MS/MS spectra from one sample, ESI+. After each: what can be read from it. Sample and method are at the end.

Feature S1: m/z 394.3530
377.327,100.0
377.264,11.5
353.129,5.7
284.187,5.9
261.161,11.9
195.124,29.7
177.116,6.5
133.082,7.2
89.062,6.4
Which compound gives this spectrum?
Best ion formula, uncertain: C21H48NO5+. The call may need more than this one scan. Retention time: 22.2 min.
Fragment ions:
- 377.327 C21H45O5+
- 195.124 C8H19O5+

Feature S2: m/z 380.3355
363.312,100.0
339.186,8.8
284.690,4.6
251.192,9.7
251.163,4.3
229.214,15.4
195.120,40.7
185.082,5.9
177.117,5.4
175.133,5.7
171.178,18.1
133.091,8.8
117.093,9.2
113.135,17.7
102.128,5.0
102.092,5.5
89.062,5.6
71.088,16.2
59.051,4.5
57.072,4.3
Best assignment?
Tentatively 3,6,9,12-Tetraoxatetracosan-1-ol, CCCCCCCCCCCCOCCOCCOCCOCCO or a related isomer (C20H42O5, [M+NH4]+). Retention time: 22.1 min.

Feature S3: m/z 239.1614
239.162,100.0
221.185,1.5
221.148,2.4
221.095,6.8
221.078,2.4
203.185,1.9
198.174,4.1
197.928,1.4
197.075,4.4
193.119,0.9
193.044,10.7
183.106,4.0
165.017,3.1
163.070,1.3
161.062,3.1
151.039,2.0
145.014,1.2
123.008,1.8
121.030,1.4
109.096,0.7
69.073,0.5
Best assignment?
Best ion formula, uncertain: C12H24NaO3+. Another ion of the same compound would help confirm this. Retention time: 22.4 min.

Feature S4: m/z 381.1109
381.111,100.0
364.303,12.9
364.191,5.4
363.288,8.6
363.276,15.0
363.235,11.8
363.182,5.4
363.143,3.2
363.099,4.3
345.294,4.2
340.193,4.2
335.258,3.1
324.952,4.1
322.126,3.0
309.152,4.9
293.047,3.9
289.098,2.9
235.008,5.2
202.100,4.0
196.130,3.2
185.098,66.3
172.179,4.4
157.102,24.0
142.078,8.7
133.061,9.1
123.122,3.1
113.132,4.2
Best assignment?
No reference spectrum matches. Tentative formulas, best first: C17H18FN2O7+ 0.26; C17H21N2O6S+ 0.23. Low-mass fragments fit 157.102 C12H13+, 113.132 C8H17+. Retention time: 22.0 min.

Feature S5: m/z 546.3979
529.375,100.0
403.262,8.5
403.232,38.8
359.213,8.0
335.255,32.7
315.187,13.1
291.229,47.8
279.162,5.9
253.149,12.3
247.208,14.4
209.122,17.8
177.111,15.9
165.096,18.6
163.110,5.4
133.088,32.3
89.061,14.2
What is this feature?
Best ion formula, uncertain: C29H56NO8+. Another ion of the same compound would help confirm this. Retention time: 22.4 min.
Fragment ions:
- 529.375 C29H53O8+
- 403.232 C20H35O8+
- 279.162 C16H23O4+
- 253.149 C17H19NO+•
- 247.208 C17H27O+

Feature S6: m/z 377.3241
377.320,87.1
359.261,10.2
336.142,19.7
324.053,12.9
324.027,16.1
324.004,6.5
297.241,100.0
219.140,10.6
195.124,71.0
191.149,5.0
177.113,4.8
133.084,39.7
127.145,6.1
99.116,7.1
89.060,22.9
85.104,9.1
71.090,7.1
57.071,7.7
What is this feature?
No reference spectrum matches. Formula: undetermined. Low-mass fragments fit 99.116 C7H15+, 89.060 C4H9O2+, 57.071 C4H9+. Retention time: 22.2 min.

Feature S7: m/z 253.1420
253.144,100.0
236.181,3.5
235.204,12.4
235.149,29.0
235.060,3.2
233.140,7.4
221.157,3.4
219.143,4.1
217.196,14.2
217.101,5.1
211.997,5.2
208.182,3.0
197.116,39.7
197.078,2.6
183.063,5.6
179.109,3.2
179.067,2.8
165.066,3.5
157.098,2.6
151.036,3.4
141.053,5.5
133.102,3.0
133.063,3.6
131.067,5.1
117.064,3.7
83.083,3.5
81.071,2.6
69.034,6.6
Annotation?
Best ion formula, uncertain: C14H21O4+. The call may need more than this one scan. Retention time: 21.7 min.

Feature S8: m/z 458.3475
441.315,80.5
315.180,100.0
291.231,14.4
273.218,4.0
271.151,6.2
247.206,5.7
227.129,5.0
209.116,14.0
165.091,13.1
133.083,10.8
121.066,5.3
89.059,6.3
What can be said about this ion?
Best ion formula, uncertain: C25H48NO6+. The call may need more than this one scan. Retention time: 22.4 min.

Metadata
Instrument: TripleTOF 5600
Sample: material: culture medium; treatment: 5.13 M NaCl; method: TripleTOF 5600+ positive, Phenyl-Hexyl nanoLC; run type: medium control
Title: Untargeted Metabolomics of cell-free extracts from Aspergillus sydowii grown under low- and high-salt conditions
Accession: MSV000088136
